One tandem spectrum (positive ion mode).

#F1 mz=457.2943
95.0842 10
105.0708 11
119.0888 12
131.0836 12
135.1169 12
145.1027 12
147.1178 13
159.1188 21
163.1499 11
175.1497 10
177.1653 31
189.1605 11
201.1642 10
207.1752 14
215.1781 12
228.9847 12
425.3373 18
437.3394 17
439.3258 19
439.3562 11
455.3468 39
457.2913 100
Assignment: Tentative composition C28H41O5+. RT = 6.6 min

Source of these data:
Organism: Mus musculus
Acquired on: maXis
Preparation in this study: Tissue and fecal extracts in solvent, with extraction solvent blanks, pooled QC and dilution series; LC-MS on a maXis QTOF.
Sample: material: cecum; treatment: Streptococcus with PIC
Project: CalTech murine model autism study
Repository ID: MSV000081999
